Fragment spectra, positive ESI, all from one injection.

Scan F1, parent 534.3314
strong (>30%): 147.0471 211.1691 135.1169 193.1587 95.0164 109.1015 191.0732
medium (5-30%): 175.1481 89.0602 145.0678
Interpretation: Small ions: 135.1169 C10H15+, 109.1015 C8H13+, 89.0602 C4H9O2+. Formula: undetermined. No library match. It comes off at 150 s.

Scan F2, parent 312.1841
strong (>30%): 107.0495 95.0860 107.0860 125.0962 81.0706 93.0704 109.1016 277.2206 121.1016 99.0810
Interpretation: Ranked ion formulas (unconfirmed): C13H30NO5S+ 0.71. Top candidate: [M+H]+ of C13H29NO5S. Assuming C13H30NO5S+: peaks explained: 125.0962 C8H13O+, 121.1016 C9H13+, 109.1016 C8H13+, 107.0860 C8H11+, 107.0495 C7H7O+, 99.0810 C6H11O+, 95.0860 C7H11+, 93.0704 C7H9+, 81.0706 C6H9+. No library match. It comes off at 269 s.

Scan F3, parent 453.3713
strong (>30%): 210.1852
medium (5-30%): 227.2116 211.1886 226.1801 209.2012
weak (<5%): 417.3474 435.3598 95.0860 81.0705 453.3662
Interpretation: Tentative composition C26H49N2O4+. It comes off at 283 s.
Peak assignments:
- 453.3662 = precursor
- 435.3598 = C26H47N2O3+
- 417.3474 = C26H45N2O2+
- 227.2116 = C13H27N2O+
- 226.1801 = C13H24NO2+
- 210.1852 = C13H24NO+
- 209.2012 = C13H25N2+
- 95.0860 = C7H11+
- 81.0705 = C6H9+

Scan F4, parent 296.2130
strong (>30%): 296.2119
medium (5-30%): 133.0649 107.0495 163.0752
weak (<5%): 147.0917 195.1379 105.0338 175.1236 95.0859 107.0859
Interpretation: Small ions: 147.0917 C9H11N2+, 107.0859 C8H11+, 95.0859 C7H11+. Formula: undetermined. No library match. It comes off at 254 s.

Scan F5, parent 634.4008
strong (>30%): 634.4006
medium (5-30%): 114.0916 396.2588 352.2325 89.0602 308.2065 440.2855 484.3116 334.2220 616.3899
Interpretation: Tentative composition C28H60NO14+. It comes off at 131 s.
Peak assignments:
- 634.4006 = precursor
- 616.3899 = C28H58NO13+
- 484.3116 = C22H46NO10+
- 440.2855 = C20H42NO9+
- 396.2588 = C18H38NO8+
- 352.2325 = C16H34NO7+
- 334.2220 = C16H32NO6+
- 308.2065 = C14H30NO6+
- 114.0916 = C6H12NO+
- 89.0602 = C4H9O2+

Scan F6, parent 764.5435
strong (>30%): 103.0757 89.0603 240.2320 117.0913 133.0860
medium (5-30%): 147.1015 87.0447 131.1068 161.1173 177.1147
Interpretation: Small ions: 161.1173 C8H17O3+, 131.1068 C7H15O2+, 117.0913 C6H13O2+, 103.0757 C5H11O2+, 89.0603 C4H9O2+, 87.0447 C4H7O2+. Formula: undetermined. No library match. It comes off at 263 s.

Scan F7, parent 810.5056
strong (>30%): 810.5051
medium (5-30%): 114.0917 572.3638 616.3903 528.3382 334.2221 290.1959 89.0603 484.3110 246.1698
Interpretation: Small ions: 114.0917 C6H12NO+, 89.0603 C4H9O2+. Formula: undetermined. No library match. It comes off at 144 s.

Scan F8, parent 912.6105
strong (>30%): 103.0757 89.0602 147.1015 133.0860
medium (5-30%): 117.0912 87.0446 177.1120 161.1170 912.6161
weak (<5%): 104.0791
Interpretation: Small ions: 117.0912 C6H13O2+, 103.0757 C5H11O2+, 89.0602 C4H9O2+, 87.0446 C4H7O2+. Formula: undetermined. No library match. It comes off at 234 s.

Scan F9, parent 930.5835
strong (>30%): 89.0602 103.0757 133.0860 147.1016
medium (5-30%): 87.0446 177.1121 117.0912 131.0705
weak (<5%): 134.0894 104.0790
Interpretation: C41H88NO21+; most likely C41H84O21 as [M+NH4]+. No structure assigned. It comes off at 186 s.
Candidates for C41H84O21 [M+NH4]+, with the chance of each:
- COCCOCCOCCOCCOCCOCCOCCOCCOCCOCCOCCOCCOCCOCCOCCOCCOCCOCCOCCOCCO, p=0.49
- something else, p=0.51
Peak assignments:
- 177.1121 = C8H17O4+
- 147.1016 = C7H15O3+
- 131.0705 = C6H11O3+
- 117.0912 = C6H13O2+
- 103.0757 = C5H11O2+
- 89.0602 = C4H9O2+
- 87.0446 = C4H7O2+

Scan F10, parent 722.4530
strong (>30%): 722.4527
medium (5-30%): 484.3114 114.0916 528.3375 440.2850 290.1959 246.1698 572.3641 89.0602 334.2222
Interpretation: Tentative composition C32H68NO16+. It comes off at 136 s.
Candidates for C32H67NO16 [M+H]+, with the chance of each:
- OCCOCCOCCOCCOCCOCCOCCOCCNCCOCCOCCOCCOCCOCCOCCOCCO, p=0.11
- OCCOCCOCCOCCOCCOCCN(CCOCCOCCOCCOCCO)CCOCCOCCOCCOCCO (in silico), p=0.03
- something else, p=0.86
Peak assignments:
- 722.4527 = precursor
- 572.3641 = C26H54NO12+
- 528.3375 = C24H50NO11+
- 484.3114 = C22H46NO10+
- 440.2850 = C20H42NO9+
- 334.2222 = C16H32NO6+
- 290.1959 = C14H28NO5+
- 246.1698 = C12H24NO4+
- 114.0916 = C6H12NO+
- 89.0602 = C4H9O2+

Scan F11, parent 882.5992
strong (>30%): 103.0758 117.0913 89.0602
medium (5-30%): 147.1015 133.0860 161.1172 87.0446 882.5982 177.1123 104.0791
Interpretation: Small ions: 117.0913 C6H13O2+, 103.0758 C5H11O2+, 89.0602 C4H9O2+, 87.0446 C4H7O2+. Formula: undetermined. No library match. It comes off at 245 s.

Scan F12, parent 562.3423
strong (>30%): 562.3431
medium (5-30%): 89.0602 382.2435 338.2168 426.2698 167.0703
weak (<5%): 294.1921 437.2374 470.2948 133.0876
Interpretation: Small ions: 89.0602 C4H9O2+. Formula: undetermined. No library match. It comes off at 119 s.

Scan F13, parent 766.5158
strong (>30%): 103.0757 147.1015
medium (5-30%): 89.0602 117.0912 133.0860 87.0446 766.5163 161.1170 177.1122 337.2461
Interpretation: Small ions: 117.0912 C6H13O2+, 103.0757 C5H11O2+, 89.0602 C4H9O2+, 87.0446 C4H7O2+. Formula: undetermined. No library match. It comes off at 219 s.

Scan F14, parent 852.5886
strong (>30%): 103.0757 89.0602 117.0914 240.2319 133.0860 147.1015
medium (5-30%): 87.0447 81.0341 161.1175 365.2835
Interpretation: Small ions: 161.1175 C8H17O3+, 117.0914 C6H13O2+, 103.0757 C5H11O2+, 89.0602 C4H9O2+, 87.0447 C4H7O2+, 81.0341 C5H5O+. Formula: undetermined. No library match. It comes off at 263 s.

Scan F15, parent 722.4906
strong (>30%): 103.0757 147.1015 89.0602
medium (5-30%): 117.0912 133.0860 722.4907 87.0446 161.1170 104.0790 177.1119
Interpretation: Small ions: 117.0912 C6H13O2+, 103.0757 C5H11O2+, 89.0602 C4H9O2+, 87.0446 C4H7O2+. Formula: undetermined. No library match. It comes off at 218 s.

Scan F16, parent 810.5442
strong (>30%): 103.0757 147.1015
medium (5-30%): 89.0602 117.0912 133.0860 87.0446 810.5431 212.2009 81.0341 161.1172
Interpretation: Small ions: 117.0912 C6H13O2+, 103.0757 C5H11O2+, 89.0602 C4H9O2+, 87.0446 C4H7O2+, 81.0341 C5H5O+. Formula: undetermined. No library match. It comes off at 221 s.

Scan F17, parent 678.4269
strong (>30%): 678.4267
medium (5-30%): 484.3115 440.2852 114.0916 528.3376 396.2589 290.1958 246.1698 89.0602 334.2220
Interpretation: Tentative composition C30H64NO15+. It comes off at 131 s.
Candidates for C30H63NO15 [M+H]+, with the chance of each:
- OCCOCCOCCOCCOCCN(CCOCCOCCOCCOCCO)CCOCCOCCOCCOCCO (in silico), p=0.09
- OCCOCCOCCOCCOCCOCCOCCNCCOCCOCCOCCOCCOCCOCCOCCO, p=0.04
- something else, p=0.87
Peak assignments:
- 678.4267 = precursor
- 528.3376 = C24H50NO11+
- 484.3115 = C22H46NO10+
- 440.2852 = C20H42NO9+
- 396.2589 = C18H38NO8+
- 334.2220 = C16H32NO6+
- 290.1958 = C14H28NO5+
- 246.1698 = C12H24NO4+
- 114.0916 = C6H12NO+
- 89.0602 = C4H9O2+

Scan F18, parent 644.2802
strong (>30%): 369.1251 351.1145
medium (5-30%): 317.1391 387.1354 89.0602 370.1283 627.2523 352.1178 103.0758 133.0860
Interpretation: Small ions: 103.0758 C5H11O2+, 89.0602 C4H9O2+. Ranked ion formulas (unconfirmed): C36H42N3O6S+ 0.10. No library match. It comes off at 270 s.

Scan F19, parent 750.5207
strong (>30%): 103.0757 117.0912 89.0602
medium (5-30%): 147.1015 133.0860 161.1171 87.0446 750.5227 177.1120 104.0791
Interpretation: Small ions: 117.0912 C6H13O2+, 103.0757 C5H11O2+, 89.0602 C4H9O2+, 87.0446 C4H7O2+. Formula: undetermined. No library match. It comes off at 244 s.

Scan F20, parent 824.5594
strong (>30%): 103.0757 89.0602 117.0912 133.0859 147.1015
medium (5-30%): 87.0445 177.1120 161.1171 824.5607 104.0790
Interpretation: Small ions: 117.0912 C6H13O2+, 103.0757 C5H11O2+, 89.0602 C4H9O2+, 87.0445 C4H7O2+. Formula: undetermined. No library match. It comes off at 232 s.

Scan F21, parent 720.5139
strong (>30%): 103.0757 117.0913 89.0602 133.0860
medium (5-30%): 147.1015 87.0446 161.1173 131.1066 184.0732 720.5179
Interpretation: Tentative composition C34H74NO14+. A better scan would help confirm this. It comes off at 262 s.
Peak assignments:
- 720.5179 = precursor
- 184.0732 = C9H12O4+•
- 161.1173 = C8H17O3+
- 147.1015 = C7H15O3+
- 131.1066 = C7H15O2+
- 117.0913 = C6H13O2+
- 103.0757 = C5H11O2+
- 89.0602 = C4H9O2+
- 87.0446 = C4H7O2+

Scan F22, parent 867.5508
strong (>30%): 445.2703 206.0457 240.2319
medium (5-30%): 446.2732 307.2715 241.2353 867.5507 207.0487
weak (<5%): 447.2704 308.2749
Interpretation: Likely CCCCCCCCCCCC(=O)NCCC[N+](C)(C)CC(O)CS(=O)(=O)[O-] or a close isomer (C20H42N2O5S, [2M+Na]+). Class: Fatty Acyls. This ion alone may not settle the call. It comes off at 256 s.
Peak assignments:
- 867.5507 = precursor
- 240.2319 = C15H30NO+

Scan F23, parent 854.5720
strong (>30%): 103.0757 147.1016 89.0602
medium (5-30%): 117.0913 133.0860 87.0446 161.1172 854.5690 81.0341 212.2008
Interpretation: Small ions: 117.0913 C6H13O2+, 103.0757 C5H11O2+, 89.0602 C4H9O2+, 87.0446 C4H7O2+, 81.0341 C5H5O+. Formula: undetermined. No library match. It comes off at 222 s.

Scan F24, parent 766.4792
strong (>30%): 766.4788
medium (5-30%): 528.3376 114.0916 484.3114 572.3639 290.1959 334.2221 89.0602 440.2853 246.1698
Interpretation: Small ions: 114.0916 C6H12NO+, 89.0602 C4H9O2+. Formula: undetermined. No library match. It comes off at 140 s.

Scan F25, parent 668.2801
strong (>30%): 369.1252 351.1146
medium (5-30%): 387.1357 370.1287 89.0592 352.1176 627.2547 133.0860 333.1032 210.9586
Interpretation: Small ions: 89.0592 C4H9O2+. Formula: undetermined. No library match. It comes off at 273 s.

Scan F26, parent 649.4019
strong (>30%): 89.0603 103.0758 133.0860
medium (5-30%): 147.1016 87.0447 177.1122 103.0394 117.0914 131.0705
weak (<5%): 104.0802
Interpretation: [M+H]+ of C29H60O15; best candidate, uncertain: COCCOCCOCCOCCOCCOCCOCCOCCOCCOCCOCCOCCOCCOCCO. It comes off at 169 s.
Candidates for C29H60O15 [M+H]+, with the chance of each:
- COCCOCCOCCOCCOCCOCCOCCOCCOCCOCCOCCOCCOCCOCCO, p=0.69
- something else, p=0.31
Peak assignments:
- 177.1122 = C8H17O4+
- 147.1016 = C7H15O3+
- 131.0705 = C6H11O3+
- 117.0914 = C6H13O2+
- 103.0758 = C5H11O2+
- 103.0394 = C4H7O3+
- 89.0603 = C4H9O2+
- 87.0447 = C4H7O2+

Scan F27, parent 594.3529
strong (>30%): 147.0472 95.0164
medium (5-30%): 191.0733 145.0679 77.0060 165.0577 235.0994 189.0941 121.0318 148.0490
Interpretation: Formula: undetermined. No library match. It comes off at 157 s.

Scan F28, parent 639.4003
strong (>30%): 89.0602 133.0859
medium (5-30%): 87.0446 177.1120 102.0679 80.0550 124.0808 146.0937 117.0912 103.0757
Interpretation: Small ions: 117.0912 C6H13O2+, 103.0757 C5H11O2+, 89.0602 C4H9O2+, 87.0446 C4H7O2+. Formula: undetermined. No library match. It comes off at 233 s.

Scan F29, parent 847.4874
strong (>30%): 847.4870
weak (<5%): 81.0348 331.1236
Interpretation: Tentative composition C37H76NaO19+. This ion alone may not settle the call. It comes off at 181 s.

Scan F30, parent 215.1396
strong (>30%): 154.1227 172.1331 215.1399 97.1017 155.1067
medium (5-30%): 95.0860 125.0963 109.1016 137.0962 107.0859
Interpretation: C10H19N2O3+; most likely C10H18N2O3 as [M+H]+. No structure assigned. It comes off at 137 s.
Candidates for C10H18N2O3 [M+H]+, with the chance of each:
- Dethiobiotin, CC1NC(=O)NC1CCCCCC(=O)O, p=0.35
- something else, p=0.65
Peak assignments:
- 215.1399 = precursor
- 172.1331 = C9H18NO2+
- 155.1067 = C9H15O2+
- 154.1227 = C9H16NO+
- 137.0962 = C9H13O+
- 125.0963 = C8H13O+
- 109.1016 = C8H13+
- 107.0859 = C8H11+
- 97.1017 = C7H13+
- 95.0860 = C7H11+

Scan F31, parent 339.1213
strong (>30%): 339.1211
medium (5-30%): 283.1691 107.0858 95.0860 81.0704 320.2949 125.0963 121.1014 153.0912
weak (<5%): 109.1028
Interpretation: Small ions: 125.0963 C8H13O+, 121.1014 C9H13+, 107.0858 C8H11+, 95.0860 C7H11+, 81.0704 C6H9+. Formula: undetermined. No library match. It comes off at 275 s.

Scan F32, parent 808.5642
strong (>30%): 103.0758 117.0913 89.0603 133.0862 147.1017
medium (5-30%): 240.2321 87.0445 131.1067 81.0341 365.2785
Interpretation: Small ions: 147.1017 C7H15O3+, 131.1067 C7H15O2+, 117.0913 C6H13O2+, 103.0758 C5H11O2+, 89.0603 C4H9O2+, 87.0445 C4H7O2+, 81.0341 C5H5O+. Formula: undetermined. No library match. It comes off at 262 s.

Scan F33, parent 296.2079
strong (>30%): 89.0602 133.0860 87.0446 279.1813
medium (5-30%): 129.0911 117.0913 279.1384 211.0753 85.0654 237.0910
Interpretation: Precursor loses NH3 to 279.1813. Small ions: 117.0913 C6H13O2+, 89.0602 C4H9O2+, 87.0446 C4H7O2+, 85.0654 C5H9O+. Ranked ion formulas (unconfirmed): C13H30NO6+ 0.39. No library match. It comes off at 146 s.

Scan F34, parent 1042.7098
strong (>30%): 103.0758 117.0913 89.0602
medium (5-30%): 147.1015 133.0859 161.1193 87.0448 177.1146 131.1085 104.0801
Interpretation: Small ions: 117.0913 C6H13O2+, 103.0758 C5H11O2+, 89.0602 C4H9O2+, 87.0448 C4H7O2+. Formula: undetermined. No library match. It comes off at 272 s.

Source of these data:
Listed for the study as a whole: Homo sapiens, environmental samples
Acquired on: Orbitrap (Q-Exactive)
Study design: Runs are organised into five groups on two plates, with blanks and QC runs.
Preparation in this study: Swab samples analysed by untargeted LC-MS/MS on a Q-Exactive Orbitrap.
Run details: material: swab
MassIVE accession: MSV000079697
